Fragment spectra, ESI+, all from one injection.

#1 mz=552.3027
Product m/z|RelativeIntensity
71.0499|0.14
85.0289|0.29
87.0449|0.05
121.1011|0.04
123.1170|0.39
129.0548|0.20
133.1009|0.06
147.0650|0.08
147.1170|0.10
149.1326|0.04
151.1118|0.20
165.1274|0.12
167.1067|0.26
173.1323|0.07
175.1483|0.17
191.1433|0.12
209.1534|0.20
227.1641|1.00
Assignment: Ranked ion formulas (unconfirmed): C25H46NO12+, score 0.13. Fragments with one fitting formula: 173.1323 C13H17+, 167.1067 C10H15O2+, 165.1274 C11H17O+, 151.1118 C10H15O+, 147.1170 C11H15+, 147.0650 C6H11O4+, 133.1009 C10H13+, 129.0548 C6H9O3+, 123.1170 C9H15+. RT 3.8 min.

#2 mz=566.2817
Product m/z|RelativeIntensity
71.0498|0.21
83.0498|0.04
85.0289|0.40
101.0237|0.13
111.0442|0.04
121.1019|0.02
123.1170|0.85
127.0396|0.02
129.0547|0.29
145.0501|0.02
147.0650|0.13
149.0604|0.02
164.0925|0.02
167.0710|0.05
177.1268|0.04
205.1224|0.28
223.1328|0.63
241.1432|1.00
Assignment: Ion C25H44NO13+, likely [M+NH4]+ of C25H40O13; structure open. A better scan would help confirm this. RT 3.8 min.
Peak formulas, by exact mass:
  71.0498: C4H7O+
  83.0498: C5H7O+
  85.0289: C4H5O2+
  101.0237: C4H5O3+
  123.1170: C9H15+
  129.0547: C6H9O3+
  147.0650: C6H11O4+
  167.0710: C9H11O3+
  177.1268: C12H17O+
  205.1224: C13H17O2+
  223.1328: C13H19O3+
  241.1432: C13H21O4+

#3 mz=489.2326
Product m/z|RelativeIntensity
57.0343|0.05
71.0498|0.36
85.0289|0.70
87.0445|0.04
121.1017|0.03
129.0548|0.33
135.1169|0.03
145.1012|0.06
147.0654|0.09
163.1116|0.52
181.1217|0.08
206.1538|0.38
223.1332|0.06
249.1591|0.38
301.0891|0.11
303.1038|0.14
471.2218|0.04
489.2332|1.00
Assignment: Fragments with one fitting formula: 163.1116 C11H15O+, 147.0654 C6H11O4+, 145.1012 C11H13+, 129.0548 C6H9O3+. RT 3.8 min.

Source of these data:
Species: Praecereus saxicola
Acquired on: Orbitrap Fusion
Run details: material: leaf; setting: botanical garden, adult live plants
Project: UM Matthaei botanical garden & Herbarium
